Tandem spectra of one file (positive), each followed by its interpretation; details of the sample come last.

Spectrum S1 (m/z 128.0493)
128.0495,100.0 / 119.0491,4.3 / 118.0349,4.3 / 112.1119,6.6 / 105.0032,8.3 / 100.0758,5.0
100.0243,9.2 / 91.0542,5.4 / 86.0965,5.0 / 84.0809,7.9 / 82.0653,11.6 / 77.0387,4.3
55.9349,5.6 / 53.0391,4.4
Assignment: Ion formula probably C9H6N+. Another ion of the same compound would help confirm this. Retention 0.7 min.

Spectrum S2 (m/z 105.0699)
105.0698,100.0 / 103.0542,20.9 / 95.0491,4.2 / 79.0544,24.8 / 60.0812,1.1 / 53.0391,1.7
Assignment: Composition C8H9+; not identified further. Retention 0.7 min.

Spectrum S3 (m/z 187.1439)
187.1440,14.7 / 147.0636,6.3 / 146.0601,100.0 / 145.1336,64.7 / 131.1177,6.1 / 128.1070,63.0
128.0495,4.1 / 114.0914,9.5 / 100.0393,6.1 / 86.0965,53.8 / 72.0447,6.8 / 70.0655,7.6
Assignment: C9H19N2O2+; most likely C9H18N2O2 as [M+H]+. No structure assigned. Likely class: Carboxylic acids and derivatives. Confidence 0.94. Retention 0.7 min.
Possible structures for C9H18N2O2 [M+H]+ (probability): N-(5-acetamidopentyl)acetamide, CC(=O)NCCCCCNC(C)=O (0.14); N-(4-acetamidobutyl)propanamide, CCC(=O)NCCCCNC(C)=O (in silico) (0.05); none of these (0.81)
Peak assignments: 70.0655 C4H8N+; 72.0447 C3H6NO+; 86.0965 C5H12N+; 100.0393 C4H6NO2+; 114.0914 C6H12NO+; 128.1070 C7H14NO+; 131.1177 C6H15N2O+; 145.1336 C7H17N2O+; 187.1440 C9H19N2O2+ (precursor)

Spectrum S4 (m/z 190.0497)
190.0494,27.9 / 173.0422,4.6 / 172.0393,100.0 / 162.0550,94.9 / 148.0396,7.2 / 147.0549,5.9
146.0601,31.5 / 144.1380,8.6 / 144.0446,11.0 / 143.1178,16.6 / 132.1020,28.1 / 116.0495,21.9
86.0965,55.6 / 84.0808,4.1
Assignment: C10H8NO3+; most likely C10H7NO3 as [M+H]+. No structure assigned. Confidence 0.73. Retention 0.7 min.
Peak assignments: 116.0495 C8H6N+; 144.0446 C9H6NO+; 146.0601 C9H8NO+; 148.0396 C8H6NO2+; 162.0550 C9H8NO2+; 172.0393 C10H6NO2+; 190.0494 C10H8NO3+ (precursor)

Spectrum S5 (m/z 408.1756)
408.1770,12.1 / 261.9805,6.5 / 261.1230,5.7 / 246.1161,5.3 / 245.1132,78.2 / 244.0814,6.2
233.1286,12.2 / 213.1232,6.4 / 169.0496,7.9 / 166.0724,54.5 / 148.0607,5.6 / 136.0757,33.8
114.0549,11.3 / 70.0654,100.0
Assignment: [M+H]+ of C19H25N3O7; probably Tyr-Pro-Glu, NC(Cc1ccc(O)cc1)C(=O)N1CCCC1C(=O)NC(CCC(=O)O)C(=O)O or a near isomer. Likely class: Polypeptides. Confidence 0.73. Retention 0.7 min.
Possible structures for C19H25N3O7 [M+H]+ (probability): Tyr-Pro-Glu, NC(Cc1ccc(O)cc1)C(=O)N1CCCC1C(=O)NC(CCC(=O)O)C(=O)O (0.73); none of these (0.27)
Peak assignments: 70.0654 C4H8N+; 114.0549 C5H8NO2+; 136.0757 C8H10NO+; 148.0607 C5H10NO4+; 169.0496 C8H9O4+; 213.1232 C10H17N2O3+; 233.1286 C13H17N2O2+; 244.0814 C10H14NO6+; 245.1132 C10H17N2O5+; 261.1230 C14H17N2O3+; 408.1770 C19H26N3O7+ (precursor)

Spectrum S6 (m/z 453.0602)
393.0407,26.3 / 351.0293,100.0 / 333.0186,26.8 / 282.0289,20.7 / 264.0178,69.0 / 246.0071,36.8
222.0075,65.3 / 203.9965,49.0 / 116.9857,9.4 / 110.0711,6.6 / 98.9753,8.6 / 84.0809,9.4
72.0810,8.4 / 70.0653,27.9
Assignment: Losses from the precursor: C2H4O2 to 393.0407. Fragments with one fitting formula: 110.0711 C5H8N3+, 84.0809 C5H10N+, 72.0810 C4H10N+, 70.0653 C4H8N+. Commonly read as 70.0653 (proline immonium), though other structures fit. Retention 0.7 min.

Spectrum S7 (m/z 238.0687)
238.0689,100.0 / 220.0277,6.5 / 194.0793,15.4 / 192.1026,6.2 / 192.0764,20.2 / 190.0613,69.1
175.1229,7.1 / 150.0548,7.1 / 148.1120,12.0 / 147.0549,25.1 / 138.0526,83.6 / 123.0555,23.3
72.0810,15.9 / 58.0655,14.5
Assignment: Composition C9H13NNaO5+; not identified further. Another ion of the same compound would help confirm this. Retention 0.7 min.

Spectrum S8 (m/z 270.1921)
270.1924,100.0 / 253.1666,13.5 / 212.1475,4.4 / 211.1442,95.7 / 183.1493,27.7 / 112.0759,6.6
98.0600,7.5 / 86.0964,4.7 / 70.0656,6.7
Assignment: [M+H]+ of C12H23N5O2; a weak lead is cyclo(L-Leu-Arg), CC(C)CC1NC(=O)C(CCCNC(=N)N)NC1=O or something close to it. Likely class: Carboxylic acids and derivatives. Confidence 0.51. Retention 0.7 min.
Possible structures for C12H23N5O2 [M+H]+ (probability): cyclo(L-Leu-Arg), CC(C)CC1NC(=O)C(CCCNC(=N)N)NC1=O (0.36); CCC(C)C1NC(=O)C(CCCNC(=N)N)NC1=O (in silico) (0.08); none of these (0.56)
Peak assignments: 70.0656 C4H8N+; 86.0964 C5H12N+; 98.0600 C5H8NO+; 112.0759 C6H10NO+; 183.1493 C10H19N2O+; 211.1442 C11H19N2O2+; 253.1666 C12H21N4O2+; 270.1924 C12H24N5O2+ (precursor)

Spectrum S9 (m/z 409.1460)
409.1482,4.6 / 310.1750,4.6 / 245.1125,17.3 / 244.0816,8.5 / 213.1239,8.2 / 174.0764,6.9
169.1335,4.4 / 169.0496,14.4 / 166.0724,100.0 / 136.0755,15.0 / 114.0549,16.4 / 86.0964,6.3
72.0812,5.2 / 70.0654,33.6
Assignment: Fragments with one fitting formula: 169.0496 C8H9O4+, 166.0724 C6H8N5O+, 136.0755 C8H10NO+, 114.0549 C5H8NO2+, 86.0964 C5H12N+, 72.0812 C4H10N+, 70.0654 C4H8N+. Commonly read as 136.0755 (tyrosine immonium), 70.0654 (proline immonium), though other structures fit. Ranked ion formulas (unconfirmed): C16H21N6O7+ 0.29. Retention 0.7 min.

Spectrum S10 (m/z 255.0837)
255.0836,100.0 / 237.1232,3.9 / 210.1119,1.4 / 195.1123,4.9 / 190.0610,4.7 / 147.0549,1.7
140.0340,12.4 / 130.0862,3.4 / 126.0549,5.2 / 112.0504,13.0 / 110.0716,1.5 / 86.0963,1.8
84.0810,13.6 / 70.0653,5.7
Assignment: Fragments with one fitting formula: 126.0549 C6H8NO2+, 112.0504 C4H6N3O+, 84.0810 C5H10N+, 70.0653 C4H8N+. Commonly read as 84.0810 (lysine or pipecolate immonium), 70.0653 (proline immonium), though other structures fit. Retention 0.7 min.

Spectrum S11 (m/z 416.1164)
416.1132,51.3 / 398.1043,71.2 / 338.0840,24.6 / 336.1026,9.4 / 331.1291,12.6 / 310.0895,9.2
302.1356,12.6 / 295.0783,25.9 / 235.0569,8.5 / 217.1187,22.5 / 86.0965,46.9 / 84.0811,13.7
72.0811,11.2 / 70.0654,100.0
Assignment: Fragments with one fitting formula: 86.0965 C5H12N+, 84.0811 C5H10N+, 72.0811 C4H10N+, 70.0654 C4H8N+. Commonly read as 86.0965 (leucine or isoleucine immonium), 70.0654 (proline immonium), though other structures fit. Retention 0.7 min.

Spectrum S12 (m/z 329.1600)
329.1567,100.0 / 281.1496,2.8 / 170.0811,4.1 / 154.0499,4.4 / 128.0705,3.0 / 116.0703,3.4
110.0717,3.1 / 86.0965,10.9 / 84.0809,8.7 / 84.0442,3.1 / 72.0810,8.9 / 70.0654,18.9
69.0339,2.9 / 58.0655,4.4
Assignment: Fragments with one fitting formula: 170.0811 C8H12NO3+, 154.0499 C7H8NO3+, 128.0705 C6H10NO2+, 116.0703 C5H10NO2+, 86.0965 C5H12N+, 84.0809 C5H10N+, 84.0442 C4H6NO+, 72.0810 C4H10N+, 70.0654 C4H8N+, 69.0339 C4H5O+, 58.0655 C3H8N+. Commonly read as 86.0965 (leucine or isoleucine immonium), 84.0809 (lysine or pipecolate immonium), 84.0442 (glutamate or glutamine fragment), though other structures fit. Ranked ion formulas (unconfirmed): C17H21N4O3+ 0.41. Retention 0.8 min.

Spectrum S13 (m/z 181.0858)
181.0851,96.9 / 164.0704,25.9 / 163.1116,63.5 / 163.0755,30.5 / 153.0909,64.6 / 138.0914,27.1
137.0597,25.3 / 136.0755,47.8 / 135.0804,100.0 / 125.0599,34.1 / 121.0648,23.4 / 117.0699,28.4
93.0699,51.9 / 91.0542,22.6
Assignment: Losses from the precursor: H2O to 163.0755, CO to 153.0909, CH2O2 to 135.0804, CH2O2 + H2O to 117.0699. Fragments with one fitting formula: 136.0755 C8H10NO+, 135.0804 C9H11O+, 125.0599 C7H9O2+, 121.0648 C8H9O+, 117.0699 C9H9+, 93.0699 C7H9+, 91.0542 C7H7+. Commonly read as 136.0755 (tyrosine immonium), 91.0542 (benzyl or tropylium), though other structures fit. Retention 0.8 min.

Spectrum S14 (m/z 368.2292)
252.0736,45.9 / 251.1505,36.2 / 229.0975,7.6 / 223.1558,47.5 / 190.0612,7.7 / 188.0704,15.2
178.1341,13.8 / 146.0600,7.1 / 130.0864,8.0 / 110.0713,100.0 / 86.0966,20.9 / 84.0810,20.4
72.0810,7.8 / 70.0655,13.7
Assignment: C17H30N5O4+; most likely C17H29N5O4 as [M+H]+. No structure assigned. Confidence 0.92. Retention 0.8 min.
Possible structures for C17H29N5O4 [M+H]+ (probability): CCC(C)C(NC(=O)C(N)Cc1cnc[nH]1)C(=O)NC(C(=O)O)C(C)C (0.08); CC(C)CC(NC(=O)C(N)Cc1cnc[nH]1)C(=O)NC(C(=O)O)C(C)C (0.05); none of these (0.87)
Peak assignments: 70.0655 C4H8N+; 72.0810 C4H10N+; 84.0810 C5H10N+; 86.0966 C5H12N+; 110.0713 C5H8N3+; 130.0864 C6H12NO2+; 146.0600 C9H8NO+; 178.1341 C10H16N3+; 188.0704 C11H10NO2+; 190.0612 C9H8N3O2+; 223.1558 C11H19N4O+; 251.1505 C12H19N4O2+

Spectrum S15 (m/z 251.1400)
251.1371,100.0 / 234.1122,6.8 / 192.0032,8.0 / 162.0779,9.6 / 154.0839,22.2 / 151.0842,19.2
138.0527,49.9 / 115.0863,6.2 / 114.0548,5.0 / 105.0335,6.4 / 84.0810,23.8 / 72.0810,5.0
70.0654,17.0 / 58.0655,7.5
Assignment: Fragments with one fitting formula: 115.0863 C5H11N2O+, 114.0548 C5H8NO2+, 84.0810 C5H10N+, 72.0810 C4H10N+, 70.0654 C4H8N+, 58.0655 C3H8N+. Commonly read as 84.0810 (lysine or pipecolate immonium), 70.0654 (proline immonium), though other structures fit. Retention 0.8 min.

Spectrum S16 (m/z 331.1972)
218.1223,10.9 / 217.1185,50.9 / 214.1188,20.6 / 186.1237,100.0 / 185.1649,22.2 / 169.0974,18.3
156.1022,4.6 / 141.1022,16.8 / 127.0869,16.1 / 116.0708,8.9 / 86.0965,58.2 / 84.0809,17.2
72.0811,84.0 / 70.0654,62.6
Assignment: [M+H]+ of C14H26N4O5; a weak lead is Asn-Val-Val, CC(C)C(NC(=O)C(NC(=O)C(N)CC(N)=O)C(C)C)C(=O)O or something close to it. Likely class: Polypeptides. Confidence 0.52. Retention 0.8 min.
Possible structures for C14H26N4O5 [M+H]+ (probability): Asn-Val-Val, CC(C)C(NC(=O)C(NC(=O)C(N)CC(N)=O)C(C)C)C(=O)O (0.37); none of these (0.63)
Peak assignments: 70.0654 C4H8N+; 72.0811 C4H10N+; 84.0809 C5H10N+; 86.0965 C5H12N+; 116.0708 C5H10NO2+; 127.0869 C6H11N2O+; 141.1022 C7H13N2O+; 156.1022 C8H14NO2+; 169.0974 C8H13N2O2+; 185.1649 C10H21N2O+; 186.1237 C8H16N3O2+; 214.1188 C9H16N3O3+; 217.1185 C9H17N2O4+

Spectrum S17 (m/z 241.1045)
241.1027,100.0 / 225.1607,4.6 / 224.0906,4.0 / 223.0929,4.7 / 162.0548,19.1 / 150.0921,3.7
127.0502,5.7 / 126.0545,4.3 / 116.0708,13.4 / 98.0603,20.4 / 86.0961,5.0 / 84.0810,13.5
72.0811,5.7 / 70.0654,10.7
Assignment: Fragments with one fitting formula: 116.0708 C5H10NO2+, 98.0603 C5H8NO+, 86.0961 C5H12N+, 84.0810 C5H10N+, 72.0811 C4H10N+, 70.0654 C4H8N+. Commonly read as 86.0961 (leucine or isoleucine immonium), 84.0810 (lysine or pipecolate immonium), 70.0654 (proline immonium), though other structures fit. Retention 0.8 min.

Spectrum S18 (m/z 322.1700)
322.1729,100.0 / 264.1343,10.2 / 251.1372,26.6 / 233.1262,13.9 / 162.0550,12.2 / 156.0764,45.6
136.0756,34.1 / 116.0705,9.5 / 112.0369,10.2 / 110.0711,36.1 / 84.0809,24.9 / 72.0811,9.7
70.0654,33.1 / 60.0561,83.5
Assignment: Fragments with one fitting formula: 156.0764 C6H10N3O2+, 116.0705 C5H10NO2+, 110.0711 C5H8N3+, 84.0809 C5H10N+, 72.0811 C4H10N+, 70.0654 C4H8N+. Commonly read as 110.0711 (histidine immonium), 84.0809 (lysine or pipecolate immonium), 70.0654 (proline immonium), though other structures fit. Retention 0.8 min.

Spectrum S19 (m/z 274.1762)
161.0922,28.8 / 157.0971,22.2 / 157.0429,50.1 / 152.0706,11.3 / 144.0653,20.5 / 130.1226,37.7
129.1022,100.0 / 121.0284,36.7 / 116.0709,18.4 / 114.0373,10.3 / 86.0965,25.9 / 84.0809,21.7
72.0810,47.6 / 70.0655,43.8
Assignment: Fragments with one fitting formula: 161.0922 C6H13N2O3+, 157.0971 C7H13N2O2+, 152.0706 C8H10NO2+, 144.0653 C6H10NO3+, 130.1226 C7H16NO+, 129.1022 C6H13N2O+, 116.0709 C5H10NO2+, 86.0965 C5H12N+, 84.0809 C5H10N+, 72.0810 C4H10N+, 70.0655 C4H8N+. Commonly read as 86.0965 (leucine or isoleucine immonium), 84.0809 (lysine or pipecolate immonium), 70.0655 (proline immonium), though other structures fit. Retention 0.8 min.

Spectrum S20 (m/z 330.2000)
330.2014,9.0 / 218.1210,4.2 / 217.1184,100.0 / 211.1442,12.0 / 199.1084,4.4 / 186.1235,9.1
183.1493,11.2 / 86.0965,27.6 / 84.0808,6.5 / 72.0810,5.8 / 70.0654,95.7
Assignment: [M+H]+ of C15H27N3O5; a weak lead is Ile-Pro-Thr, CCC(C)C(N)C(=O)N1CCCC1C(=O)NC(C(=O)O)C(C)O or something close to it. Likely class: Carboxylic acids and derivatives. Confidence 0.61. Retention 0.8 min.
Possible structures for C15H27N3O5 [M+H]+ (probability): Ile-Pro-Thr, CCC(C)C(N)C(=O)N1CCCC1C(=O)NC(C(=O)O)C(C)O (0.61); Leu-Pro-Thr, CC(C)CC(N)C(=O)N1CCCC1C(=O)NC(C(=O)O)C(C)O (0.12); none of these (0.27)
Peak assignments: 70.0654 C4H8N+; 72.0810 C4H10N+; 84.0808 C5H10N+; 86.0965 C5H12N+; 183.1493 C10H19N2O+; 186.1235 C8H16N3O2+; 199.1084 C9H15N2O3+; 211.1442 C11H19N2O2+; 217.1184 C9H17N2O4+; 330.2014 C15H28N3O5+ (precursor)

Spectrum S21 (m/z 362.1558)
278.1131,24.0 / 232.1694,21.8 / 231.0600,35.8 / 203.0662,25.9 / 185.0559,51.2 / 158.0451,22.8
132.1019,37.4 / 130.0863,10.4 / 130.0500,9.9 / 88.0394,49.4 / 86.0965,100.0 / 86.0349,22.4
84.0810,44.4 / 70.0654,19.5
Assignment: C14H24N3O8+; most likely C14H23N3O8 as [M+H]+. No structure assigned. Likely class: Polypeptides. Confidence 0.96. Retention 0.8 min.
Possible structures for C14H23N3O8 [M+H]+ (probability): Asp-Asp-Ile, CCC(C)C(NC(=O)C(CC(=O)O)NC(=O)C(N)CC(=O)O)C(=O)O (0.15); Asp-Asp-Leu, CC(C)CC(NC(=O)C(CC(=O)O)NC(=O)C(N)CC(=O)O)C(=O)O (0.14); none of these (0.71)
Peak assignments: 70.0654 C4H8N+; 84.0810 C5H10N+; 86.0965 C5H12N+; 88.0394 C3H6NO2+; 130.0500 C5H8NO3+; 130.0863 C6H12NO2+; 132.1019 C6H14NO2+; 158.0451 C6H8NO4+; 185.0559 C7H9N2O4+; 203.0662 C7H11N2O5+; 278.1131 C13H16N3O4+

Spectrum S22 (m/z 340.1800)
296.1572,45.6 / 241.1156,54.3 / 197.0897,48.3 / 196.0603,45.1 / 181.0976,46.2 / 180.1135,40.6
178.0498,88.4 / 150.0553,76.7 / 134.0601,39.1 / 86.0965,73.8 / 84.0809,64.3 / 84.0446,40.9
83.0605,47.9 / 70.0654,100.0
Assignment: Fragments with one fitting formula: 86.0965 C5H12N+, 84.0809 C5H10N+, 84.0446 C4H6NO+, 83.0605 C4H7N2+, 70.0654 C4H8N+. Commonly read as 86.0965 (leucine or isoleucine immonium), 84.0809 (lysine or pipecolate immonium), 84.0446 (glutamate or glutamine fragment), though other structures fit. Retention 0.8 min.

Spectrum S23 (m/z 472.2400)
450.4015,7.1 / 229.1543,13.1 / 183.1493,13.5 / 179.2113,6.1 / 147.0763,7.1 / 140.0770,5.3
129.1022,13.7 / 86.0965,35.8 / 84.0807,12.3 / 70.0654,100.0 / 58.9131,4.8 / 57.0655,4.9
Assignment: Fragments with one fitting formula: 147.0763 C5H11N2O3+, 129.1022 C6H13N2O+, 86.0965 C5H12N+, 84.0807 C5H10N+, 70.0654 C4H8N+. Commonly read as 86.0965 (leucine or isoleucine immonium), 70.0654 (proline immonium), though other structures fit. Retention 0.8 min.

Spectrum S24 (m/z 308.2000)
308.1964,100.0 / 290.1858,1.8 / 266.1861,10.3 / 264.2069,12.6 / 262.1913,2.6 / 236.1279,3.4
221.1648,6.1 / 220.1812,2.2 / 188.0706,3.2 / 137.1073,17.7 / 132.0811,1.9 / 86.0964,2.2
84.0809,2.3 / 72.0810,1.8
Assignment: Fragments with one fitting formula: 132.0811 C9H10N+, 86.0964 C5H12N+, 84.0809 C5H10N+, 72.0810 C4H10N+. Retention 0.8 min.

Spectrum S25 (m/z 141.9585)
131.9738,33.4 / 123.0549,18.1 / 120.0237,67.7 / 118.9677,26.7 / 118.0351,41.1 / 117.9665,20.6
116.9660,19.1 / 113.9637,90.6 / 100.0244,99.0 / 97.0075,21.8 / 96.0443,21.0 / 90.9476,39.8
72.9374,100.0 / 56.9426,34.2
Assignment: Probably not a sample metabolite as such: iron adduct ion, FeC3H4NO2+. Confidence 0.97. Retention 0.8 min.

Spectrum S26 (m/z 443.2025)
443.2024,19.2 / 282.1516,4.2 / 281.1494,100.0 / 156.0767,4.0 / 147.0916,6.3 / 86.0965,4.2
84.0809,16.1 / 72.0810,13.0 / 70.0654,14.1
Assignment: Ion formula probably C20H31N2O9+. Confidence 0.68. Retention 0.8 min.
Peak assignments: 70.0654 C4H8N+; 72.0810 C4H10N+; 84.0809 C5H10N+; 86.0965 C5H12N+; 147.0916 C9H11N2+; 281.1494 C14H21N2O4+; 443.2024 C20H31N2O9+ (precursor)

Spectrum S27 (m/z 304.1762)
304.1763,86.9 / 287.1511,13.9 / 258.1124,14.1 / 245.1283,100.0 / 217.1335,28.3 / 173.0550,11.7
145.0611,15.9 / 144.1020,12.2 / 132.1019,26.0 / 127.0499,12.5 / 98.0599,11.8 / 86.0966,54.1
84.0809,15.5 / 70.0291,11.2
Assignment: [M+H]+ of C15H21N5O2; a weak lead is N=C(N)NCCCC1NC(=O)C(Cc2ccccc2)NC1=O or something close to it. Likely class: Carboxylic acids and derivatives. Confidence 0.70. Retention 0.8 min.
Possible structures for C15H21N5O2 [M+H]+ (probability): N=C(N)NCCCC1NC(=O)C(Cc2ccccc2)NC1=O (0.70); none of these (0.30)
Peak assignments: 70.0291 C3H4NO+; 84.0809 C5H10N+; 86.0966 C5H12N+; 98.0599 C5H8NO+; 127.0499 C5H7N2O2+; 132.1019 C6H14NO2+; 144.1020 C7H14NO2+; 217.1335 C13H17N2O+; 245.1283 C14H17N2O2+; 287.1511 C15H19N4O2+; 304.1763 C15H22N5O2+ (precursor)

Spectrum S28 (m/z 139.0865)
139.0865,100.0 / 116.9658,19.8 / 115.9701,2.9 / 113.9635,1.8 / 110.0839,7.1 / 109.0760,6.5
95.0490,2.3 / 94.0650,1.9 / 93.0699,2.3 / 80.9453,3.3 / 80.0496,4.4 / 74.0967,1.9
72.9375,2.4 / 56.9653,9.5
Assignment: Ion formula probably C7H11N2O+. This spectrum alone may not be enough to confirm it. Retention 0.8 min.

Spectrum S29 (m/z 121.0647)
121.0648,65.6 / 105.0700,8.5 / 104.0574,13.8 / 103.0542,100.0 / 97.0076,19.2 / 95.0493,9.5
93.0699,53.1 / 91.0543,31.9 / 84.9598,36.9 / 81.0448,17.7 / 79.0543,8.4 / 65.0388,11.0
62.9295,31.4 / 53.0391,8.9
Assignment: Composition C8H9O+; not identified further. This scan alone may not settle the call. Confidence 0.98. Retention 0.8 min.
Peak assignments: 53.0391 C4H5+; 65.0388 C5H5+; 79.0543 C6H7+; 91.0543 C7H7+; 93.0699 C7H9+; 95.0493 C6H7O+; 103.0542 C8H7+; 121.0648 C8H9O+ (precursor)

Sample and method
Source: Homo sapiens
Instrument: Q Exactive
Preparation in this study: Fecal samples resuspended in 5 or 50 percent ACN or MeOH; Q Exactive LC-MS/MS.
Run details: extract: 5% acetonitrile; material: feces
Title: Fecal characterization test dataset
Accession: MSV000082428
